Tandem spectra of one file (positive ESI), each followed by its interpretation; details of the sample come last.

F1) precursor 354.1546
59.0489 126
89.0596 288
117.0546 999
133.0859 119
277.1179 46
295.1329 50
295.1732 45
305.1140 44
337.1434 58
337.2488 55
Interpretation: C17H24NO7+; most likely C17H20O7 as [M+NH4]+. No structure assigned. RT 5.9 min.
Candidates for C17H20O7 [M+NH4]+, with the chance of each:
  0.21 Yomogiartemin, C=C1C(=O)OC2C1C(OC(C)=O)CC(C)(O)C13OC1C1OC1(C)C23
  0.06 3-epi-Dihydroscandenolide, CC(=O)OC1CC2OC2(C)CC2OC(=O)C(C)C2C2C=C1C(=O)O2
  0.73 none of these
Fragment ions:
  m/z 59.0489 C3H7O+
  m/z 89.0596 C4H9O2+
  m/z 117.0546 C5H9O3+
  m/z 133.0859 C6H13O3+

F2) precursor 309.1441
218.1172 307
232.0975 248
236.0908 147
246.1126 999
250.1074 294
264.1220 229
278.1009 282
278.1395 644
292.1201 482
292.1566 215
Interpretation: Best ion formula, uncertain: C15H21N2O5+. RT 6.0 min.
Fragment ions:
  m/z 218.1172 C13H16NO2+ (C2H5NO3 lost)
  m/z 232.0975 C13H14NO3+ (C2H7NO2 lost)
  m/z 236.0908 C12H14NO4+ (C3H7NO lost)
  m/z 246.1126 C14H16NO3+ (CH5NO2 lost)
  m/z 250.1074 C13H16NO4+ (C2H5NO lost)
  m/z 264.1220 C14H18NO4+ (CH3NO lost)

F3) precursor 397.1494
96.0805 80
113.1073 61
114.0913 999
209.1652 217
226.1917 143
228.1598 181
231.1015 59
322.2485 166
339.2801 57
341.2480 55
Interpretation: Low-mass fragments fit 114.0913 C6H12NO+, 113.1073 C6H13N2+, 96.0805 C6H10N+. No confident formula. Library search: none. RT 8.8 min.

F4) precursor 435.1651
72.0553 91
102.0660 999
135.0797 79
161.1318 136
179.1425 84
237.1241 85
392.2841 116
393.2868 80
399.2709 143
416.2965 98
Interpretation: Low-mass fragments fit 161.1318 C12H17+, 102.0660 C3H8N3O+, 72.0553 C2H6N3+. No confident formula. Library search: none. RT 10.7 min.

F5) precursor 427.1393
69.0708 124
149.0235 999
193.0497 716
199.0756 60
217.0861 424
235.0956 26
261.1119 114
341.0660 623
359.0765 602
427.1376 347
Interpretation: C23H23O8+; most likely C23H22O8 as [M+H]+. No structure assigned. RT 14.8 min.
Fragment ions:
  m/z 69.0708 C5H9+
  m/z 149.0235 C8H5O3+
  m/z 193.0497 C10H9O4+
  m/z 199.0756 C13H11O2+
  m/z 217.0861 C13H13O3+
  m/z 261.1119 C15H17O4+ (C8H6O4 lost)
  m/z 341.0660 C18H13O7+ (C5H10O lost)
  m/z 359.0765 C18H15O8+ (C5H8 lost)
  m/z 427.1376 precursor

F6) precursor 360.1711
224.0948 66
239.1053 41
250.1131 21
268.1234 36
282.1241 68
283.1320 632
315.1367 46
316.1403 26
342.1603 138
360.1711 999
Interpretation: Best ion formula, uncertain: C22H22N3O2+. RT 15.7 min.
Fragment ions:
  m/z 224.0948 C14H12N2O+•
  m/z 282.1241 C16H16N3O2+ (C6H6 lost)
  m/z 283.1320 C16H17N3O2+•
  m/z 342.1603 C22H20N3O+ (H2O lost)
  m/z 360.1711 precursor

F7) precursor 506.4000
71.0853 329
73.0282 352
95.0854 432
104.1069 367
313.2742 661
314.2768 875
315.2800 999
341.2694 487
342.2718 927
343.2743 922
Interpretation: Low-mass fragments fit 104.1069 C5H14NO+, 95.0854 C7H11+, 73.0282 C3H5O2+, 71.0853 C5H11+. Commonly read as 104.1069 (choline), though other structures fit. No confident formula. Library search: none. RT 17.7 min.

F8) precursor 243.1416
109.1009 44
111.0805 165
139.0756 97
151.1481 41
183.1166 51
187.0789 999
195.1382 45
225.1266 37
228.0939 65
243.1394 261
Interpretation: C13H23O2S+; most likely C13H22O2S as [M+H]+. No structure assigned. RT 17.9 min.
Fragment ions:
  m/z 109.1009 C8H13+ (C5H10O2S lost)
  m/z 111.0805 C7H11O+ (C6H12OS lost)
  m/z 139.0756 C8H11O2+ (C5H12S lost)
  m/z 151.1481 C11H19+ (C2H4O2S lost)
  m/z 187.0789 C9H15O2S+ (C4H8 lost)
  m/z 195.1382 C12H19O2+ (CH4S lost)
  m/z 243.1394 precursor

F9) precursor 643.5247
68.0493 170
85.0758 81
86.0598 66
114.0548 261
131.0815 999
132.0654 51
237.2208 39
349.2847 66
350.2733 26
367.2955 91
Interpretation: Low-mass fragments fit 132.0654 C5H10NO3+, 131.0815 C5H11N2O2+, 114.0548 C5H8NO2+, 86.0598 C4H8NO+, 85.0758 C4H9N2+, 68.0493 C4H6N+. Formula candidates: C36H71N2O7+ (91% of fragment height). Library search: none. RT 19.8 min.

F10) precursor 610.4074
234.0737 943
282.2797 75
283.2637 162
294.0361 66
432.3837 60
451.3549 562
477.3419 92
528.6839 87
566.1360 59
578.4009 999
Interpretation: No confident formula. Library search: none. RT 21.5 min.

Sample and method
Source given for the study: environmental samples
MS platform: Q Exactive
Preparation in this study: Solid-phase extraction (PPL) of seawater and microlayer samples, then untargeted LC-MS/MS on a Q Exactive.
Setting: seaspray mesocosm
Material: total organic matter
Extract: solid-phase extraction (PPL)
Dataset: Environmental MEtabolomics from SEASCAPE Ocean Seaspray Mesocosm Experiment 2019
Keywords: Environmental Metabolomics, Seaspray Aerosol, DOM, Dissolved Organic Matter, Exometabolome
